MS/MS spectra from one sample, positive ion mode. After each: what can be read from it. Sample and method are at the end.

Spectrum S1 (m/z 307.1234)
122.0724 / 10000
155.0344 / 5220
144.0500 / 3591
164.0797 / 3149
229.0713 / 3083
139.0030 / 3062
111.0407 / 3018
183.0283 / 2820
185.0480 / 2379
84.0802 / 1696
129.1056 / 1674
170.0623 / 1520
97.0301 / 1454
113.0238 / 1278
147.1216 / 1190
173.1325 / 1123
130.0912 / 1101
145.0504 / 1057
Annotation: Ion formula probably C14H19N4O2S+. A better scan would help confirm this. RT 0.6 min.
Structure candidates for C14H19N4O2S [M]+, most likely first: CC(=O)OCCc1sc[n+](Cc2cnc(C)nc2N)c1C, p=0.06; CC(=O)Nc1ccc(C[n+]2csc(CCO)c2C)c(N)n1, p=0.05; not listed, p=0.89
Annotated peaks: m/z 229.0713 C11H9N4O2+ (loss of C3H10S); m/z 183.0283 C12H7S+; m/z 122.0724 C6H8N3+; m/z 84.0802 C5H10N+

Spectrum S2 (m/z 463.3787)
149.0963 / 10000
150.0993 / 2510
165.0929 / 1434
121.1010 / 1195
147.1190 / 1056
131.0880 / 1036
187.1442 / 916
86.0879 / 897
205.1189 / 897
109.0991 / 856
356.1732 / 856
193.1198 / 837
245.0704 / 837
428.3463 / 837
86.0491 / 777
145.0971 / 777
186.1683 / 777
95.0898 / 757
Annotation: Ion formula probably C29H51O4+. RT 3.4 min.
Structure candidates for C29H50O4 [M+H]+, most likely first: Alpha-Tocospiro A, CC(=O)C1(O)C(C)=C(C)C(=O)C12CCC(C)(CCCC(C)CCCC(C)CCCC(C)C)O2, p=0.10; CC(=O)C12OC(C)(CCCC(C)CCCC(C)CCCC(C)C)CCC1(O)C(=O)C(C)=C2C, p=0.07; not listed, p=0.83
Annotated peaks: m/z 149.0963 C10H13O+; m/z 121.1010 C9H13+

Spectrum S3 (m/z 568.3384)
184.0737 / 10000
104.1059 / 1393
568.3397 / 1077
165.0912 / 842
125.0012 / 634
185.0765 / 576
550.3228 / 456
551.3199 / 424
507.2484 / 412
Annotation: A weak lead: LPC 22:6, C30H50NO7P, [M+H]+. RT 3.4 min.
Annotated peaks: m/z 184.0737 C5H15NO4P+; m/z 165.0912 C10H13O2+; m/z 125.0012 C2H6O4P+

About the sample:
Organism or sample type: Mus musculus
Acquired on: impact
Study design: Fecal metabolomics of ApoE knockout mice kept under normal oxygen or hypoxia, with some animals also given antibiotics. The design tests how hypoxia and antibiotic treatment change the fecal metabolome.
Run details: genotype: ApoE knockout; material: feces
Project: ApoE-Knockout Mice Hypoxia Antibiotics
Keywords: Fecal, Mouse, Hypoxia
MassIVE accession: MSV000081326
